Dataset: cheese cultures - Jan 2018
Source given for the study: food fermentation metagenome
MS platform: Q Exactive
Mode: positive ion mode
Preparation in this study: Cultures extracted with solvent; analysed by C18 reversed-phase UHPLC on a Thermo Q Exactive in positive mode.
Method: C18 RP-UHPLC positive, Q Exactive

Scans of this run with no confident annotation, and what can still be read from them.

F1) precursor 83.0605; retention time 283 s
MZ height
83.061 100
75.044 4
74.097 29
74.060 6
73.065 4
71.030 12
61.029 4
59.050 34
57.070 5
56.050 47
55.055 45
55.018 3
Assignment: Precursor loses HCN to 56.050. Tentative composition C4H7N2+.

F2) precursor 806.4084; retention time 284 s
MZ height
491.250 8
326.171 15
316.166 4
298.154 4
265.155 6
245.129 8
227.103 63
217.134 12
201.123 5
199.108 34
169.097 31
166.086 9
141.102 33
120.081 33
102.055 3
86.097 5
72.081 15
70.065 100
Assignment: Fragments: 227.103 C10H15N2O4+, 70.065 C4H8N+. [M+H]+ of C41H55N7O10; a weak lead is CC(N)C(=O)N1CCCC1C(=O)NC(Cc1ccccc1)C(=O)N1CCCC1C(=O)NC(CCC(=O)O)C(=O)NC(C(=O)NC(Cc1ccccc1)C(=O)O)C(C)C or something close to it. Class: Carboxylic acids and derivatives. Estimated probability 0.69.
Ranked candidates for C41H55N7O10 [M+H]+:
69% CC(N)C(=O)N1CCCC1C(=O)NC(Cc1ccccc1)C(=O)N1CCCC1C(=O)NC(CCC(=O)O)C(=O)NC(C(=O)NC(Cc1ccccc1)C(=O)O)C(C)C
31% other

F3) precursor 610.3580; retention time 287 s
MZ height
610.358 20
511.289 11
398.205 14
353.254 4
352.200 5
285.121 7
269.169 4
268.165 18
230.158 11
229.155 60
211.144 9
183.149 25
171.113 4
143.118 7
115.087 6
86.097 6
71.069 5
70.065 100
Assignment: [M+Na]+ of C31H49N5O6; a weak lead is CCC(C)C(NC(=O)C(NC(=O)C1CCCN1C(=O)C(N)Cc1ccccc1)C(C)CC)C(=O)NC(C(=O)O)C(C)C or something close to it. Class: Polypeptides. This scan alone may not settle the call. Estimated probability 0.51.

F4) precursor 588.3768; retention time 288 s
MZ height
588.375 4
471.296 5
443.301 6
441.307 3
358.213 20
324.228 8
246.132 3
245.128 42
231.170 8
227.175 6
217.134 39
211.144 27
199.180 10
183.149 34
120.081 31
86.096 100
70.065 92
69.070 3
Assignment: Fragment formulas: 245.128 C14H17N2O2+, 217.134 C13H17N2O+, 183.149 C10H19N2O+, 120.081 C8H10N+, 86.096 C5H12N+, 70.065 C4H8N+. [M+H]+ of C31H49N5O6; a weak lead is CCC(C)C(NC(=O)C1CCCN1C(=O)C(N)Cc1ccccc1)C(=O)NC(CC(C)C)C(=O)NC(C(=O)O)C(C)C or something close to it. Class: Polypeptides. Estimated probability 0.53.
Ranked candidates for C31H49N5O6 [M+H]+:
30% CCC(C)C(NC(=O)C(NC(=O)C1CCCN1C(=O)C(N)Cc1ccccc1)C(C)CC)C(=O)NC(C(=O)O)C(C)C
8% CCC(C)C(NC(=O)C1CCCN1C(=O)C(N)Cc1ccccc1)C(=O)NC(CC(C)C)C(=O)NC(C(=O)O)C(C)C
62% other

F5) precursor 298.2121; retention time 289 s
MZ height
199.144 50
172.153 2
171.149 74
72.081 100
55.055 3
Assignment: Small ions: 171.149 C9H19N2O+, 72.081 C4H10N+. Candidate ion formulas, none certain: C15H28N3O3+ (score 0.76, explains 87%). The first would be C15H27N3O3 as [M+H]+. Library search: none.

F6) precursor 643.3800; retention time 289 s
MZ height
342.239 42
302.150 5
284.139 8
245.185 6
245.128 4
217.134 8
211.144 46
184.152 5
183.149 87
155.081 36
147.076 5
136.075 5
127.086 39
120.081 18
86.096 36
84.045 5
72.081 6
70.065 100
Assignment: Fragment formulas: 183.149 C10H19N2O+, 70.065 C4H8N+. [M+H]+ of C33H50N6O7; a weak lead is CCC(C)C(NC(=O)C1CCCN1C(=O)C(Cc1ccccc1)NC(=O)C1CCCN1C(=O)CN)C(=O)NC(CC(C)C)C(=O)O or something close to it. Class: Polypeptides. Estimated probability 0.51.
Ranked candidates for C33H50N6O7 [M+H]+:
20% CCC(C)C(NC(=O)C(NC(=O)C1CCCN1C(=O)C(Cc1ccccc1)NC(=O)C1CCCN1C(=O)CN)C(C)CC)C(=O)O
8% CCC(C)C(NC(=O)C1CCCN1C(=O)C(Cc1ccccc1)NC(=O)C1CCCN1C(=O)CN)C(=O)NC(CC(C)C)C(=O)O
72% other

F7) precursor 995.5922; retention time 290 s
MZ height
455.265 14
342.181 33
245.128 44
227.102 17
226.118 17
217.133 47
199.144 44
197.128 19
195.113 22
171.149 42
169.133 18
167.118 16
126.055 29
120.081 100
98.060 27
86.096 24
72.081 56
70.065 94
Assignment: Fragments: 120.081 C8H10N+, 72.081 C4H10N+, 70.065 C4H8N+. Tentative composition C50H79N10O11+. Estimated probability 0.56.

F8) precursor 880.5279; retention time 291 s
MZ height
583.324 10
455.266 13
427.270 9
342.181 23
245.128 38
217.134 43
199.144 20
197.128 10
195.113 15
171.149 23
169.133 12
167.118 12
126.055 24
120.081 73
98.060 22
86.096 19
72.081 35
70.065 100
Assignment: Small ions: 171.149 C9H19N2O+, 126.055 C6H8NO2+, 120.081 C8H10N+, 72.081 C4H10N+, 70.065 C4H8N+. Commonly read as 120.081 (phenylalanine immonium), 70.065 (proline immonium), though other structures fit. No formula scored well. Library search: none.

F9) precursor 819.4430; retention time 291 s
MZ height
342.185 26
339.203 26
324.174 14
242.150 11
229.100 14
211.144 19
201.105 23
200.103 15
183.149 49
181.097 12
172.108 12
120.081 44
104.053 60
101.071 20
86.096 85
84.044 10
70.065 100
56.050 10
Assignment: Small ions: 172.108 C7H14N3O2+, 120.081 C8H10N+, 101.071 C4H9N2O+, 86.096 C5H12N+, 70.065 C4H8N+. Commonly read as 120.081 (phenylalanine immonium), 86.096 (leucine or isoleucine immonium), 70.065 (proline immonium), though other structures fit. No formula scored well. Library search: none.

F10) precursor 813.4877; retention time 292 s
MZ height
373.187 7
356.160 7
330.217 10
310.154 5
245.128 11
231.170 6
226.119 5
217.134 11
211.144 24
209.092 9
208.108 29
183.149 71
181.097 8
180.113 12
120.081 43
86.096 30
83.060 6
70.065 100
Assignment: Small ions: 120.081 C8H10N+, 86.096 C5H12N+, 83.060 C4H7N2+, 70.065 C4H8N+. Commonly read as 120.081 (phenylalanine immonium), 86.096 (leucine or isoleucine immonium), 70.065 (proline immonium), though other structures fit. No formula scored well. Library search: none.

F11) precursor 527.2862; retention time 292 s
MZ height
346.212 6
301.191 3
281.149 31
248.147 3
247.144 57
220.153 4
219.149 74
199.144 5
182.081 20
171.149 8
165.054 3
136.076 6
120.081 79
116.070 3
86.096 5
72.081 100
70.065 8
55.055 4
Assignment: Assigned ions: 120.081 C8H10N+, 72.081 C4H10N+. [M+H]+ of C28H38N4O6; a weak lead is Bilaid B, CC(C)C(NC(=O)C(N)Cc1ccccc1)C(=O)NC(C(=O)NC(Cc1ccc(O)cc1)C(=O)O)C(C)C or something close to it. Class: Carboxylic acids and derivatives. Estimated probability 0.64.
Ranked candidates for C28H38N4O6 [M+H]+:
64% Bilaid B, CC(C)C(NC(=O)C(N)Cc1ccccc1)C(=O)NC(C(=O)NC(Cc1ccc(O)cc1)C(=O)O)C(C)C
36% other

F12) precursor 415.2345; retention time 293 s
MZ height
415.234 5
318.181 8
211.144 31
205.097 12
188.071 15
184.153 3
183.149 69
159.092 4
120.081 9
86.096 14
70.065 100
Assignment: Assigned ions: 211.144 C11H19N2O2+, 188.071 C11H10NO2+, 183.149 C10H19N2O+, 70.065 C4H8N+. [M+H]+ of C22H30N4O4; a weak lead is CCC(C)C(NC(=O)C1CCCN1)C(=O)NC(Cc1c[nH]c2ccccc12)C(=O)O or something close to it. Estimated probability 0.53.
Ranked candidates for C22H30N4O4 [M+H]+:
23% CC(C)CC(NC(=O)C1CCCN1)C(=O)NC(Cc1c[nH]c2ccccc12)C(=O)O
10% CCC(C)C(NC(=O)C1CCCN1)C(=O)NC(Cc1c[nH]c2ccccc12)C(=O)O
67% other

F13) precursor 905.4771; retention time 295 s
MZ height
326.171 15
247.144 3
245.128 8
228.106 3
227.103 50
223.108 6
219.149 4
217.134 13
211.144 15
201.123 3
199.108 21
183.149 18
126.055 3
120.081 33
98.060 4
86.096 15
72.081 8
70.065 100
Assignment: Tentative composition C46H65N8O11+. This scan alone may not settle the call. Estimated probability 0.78.

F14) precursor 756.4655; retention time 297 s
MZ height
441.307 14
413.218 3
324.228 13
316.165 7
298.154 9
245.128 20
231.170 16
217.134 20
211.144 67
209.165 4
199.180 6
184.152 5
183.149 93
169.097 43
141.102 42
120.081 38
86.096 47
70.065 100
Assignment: Fragment formulas: 211.144 C11H19N2O2+, 183.149 C10H19N2O+, 70.065 C4H8N+. Likely formula C39H61N7O8 ([M+H]+, ion C39H62N7O8+). Class: Polypeptides. Estimated probability 0.89.

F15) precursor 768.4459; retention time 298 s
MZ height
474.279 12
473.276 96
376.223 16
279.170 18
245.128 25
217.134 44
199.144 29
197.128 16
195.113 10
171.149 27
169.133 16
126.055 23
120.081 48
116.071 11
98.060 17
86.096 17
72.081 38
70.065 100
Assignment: Small ions: 171.149 C9H19N2O+, 126.055 C6H8NO2+, 120.081 C8H10N+, 72.081 C4H10N+, 70.065 C4H8N+. Commonly read as 120.081 (phenylalanine immonium), 70.065 (proline immonium), though other structures fit. No formula scored well. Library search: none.
